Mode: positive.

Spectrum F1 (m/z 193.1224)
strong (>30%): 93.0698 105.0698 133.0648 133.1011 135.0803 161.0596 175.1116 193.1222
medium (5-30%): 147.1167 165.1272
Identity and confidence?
Composition C12H17O2+; not identified further. RT 186 s.
Chance of each structure for C12H18O3 [M+H-H2O]+: 0.11 Jasmonic acid, CCC=CCC1C(=O)CCC1CC(=O)O | 0.89 something else
Peak assignments: m/z 193.1222 C12H17O2+ (precursor) | m/z 175.1116 C12H15O+ loss of H2O | m/z 165.1272 C11H17O+ loss of CO | m/z 147.1167 C11H15+ loss of CH2O2 | m/z 135.0803 C9H11O+ loss of C3H6O | m/z 133.1011 C10H13+ loss of C2H4O2 | m/z 133.0648 C9H9O+ loss of C3H8O | m/z 105.0698 C8H9+ loss of C4H8O2 | m/z 93.0698 C7H9+

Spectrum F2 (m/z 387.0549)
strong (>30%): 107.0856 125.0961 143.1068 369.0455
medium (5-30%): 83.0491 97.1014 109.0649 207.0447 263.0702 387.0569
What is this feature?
Precursor loses H2O to 369.0455. Small ions: 143.1068 C8H15O2+, 125.0961 C8H13O+, 109.0649 C7H9O+, 107.0856 C8H11+, 97.1014 C7H13+, 83.0491 C5H7O+. No formula scored well. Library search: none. RT 51 s.

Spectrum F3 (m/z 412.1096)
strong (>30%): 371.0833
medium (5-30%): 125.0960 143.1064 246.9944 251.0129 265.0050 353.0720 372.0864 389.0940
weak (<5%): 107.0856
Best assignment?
Small ions: 143.1064 C8H15O2+, 125.0960 C8H13O+. No formula scored well. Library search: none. RT 51 s.

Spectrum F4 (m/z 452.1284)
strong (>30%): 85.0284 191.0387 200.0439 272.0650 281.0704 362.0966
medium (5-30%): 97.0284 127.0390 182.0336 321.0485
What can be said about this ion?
Precursor loses C6H12O6 to 272.0650. Small ions: 127.0390 C6H7O3+, 97.0284 C5H5O2+, 85.0284 C4H5O2+. No formula scored well. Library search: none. RT 20 s.

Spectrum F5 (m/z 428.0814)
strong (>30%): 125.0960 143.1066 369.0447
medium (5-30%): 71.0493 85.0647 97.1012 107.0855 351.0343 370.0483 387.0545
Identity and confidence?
Tentative formulas, best first: C17H18NO12+ 0.89. Assuming C17H18NO12+: fragment formulas: 387.0545 C15H15O12+, 369.0447 C15H13O11+, 351.0343 C15H11O10+, 125.0960 C8H13O+, 107.0855 C8H11+, 97.1012 C7H13+, 85.0647 C5H9O+, 71.0493 C4H7O+. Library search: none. RT 52 s.

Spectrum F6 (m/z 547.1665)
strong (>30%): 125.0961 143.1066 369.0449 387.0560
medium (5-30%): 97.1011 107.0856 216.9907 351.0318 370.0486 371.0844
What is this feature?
Small ions: 143.1066 C8H15O2+, 125.0961 C8H13O+, 107.0856 C8H11+, 97.1011 C7H13+. No formula scored well. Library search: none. RT 50 s.

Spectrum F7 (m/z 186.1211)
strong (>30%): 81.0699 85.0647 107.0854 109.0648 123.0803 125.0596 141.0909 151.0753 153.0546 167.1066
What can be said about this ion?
No formula scored well. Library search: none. RT 54 s.

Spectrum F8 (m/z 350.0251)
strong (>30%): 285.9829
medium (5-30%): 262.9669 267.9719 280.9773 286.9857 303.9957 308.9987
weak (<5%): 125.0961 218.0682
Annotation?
Reads as inorganic or metal-containing ion. RT 44 s.

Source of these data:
Source given for the study: built environment
MS platform: Q Exactive
Method: C18 positive ESI Q Exactive Plus
Surface location: conference_room_table
Setting: research building
Extract: 50% ethanol
Material: wood surface swab
Data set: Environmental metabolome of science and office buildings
Tags: built environment
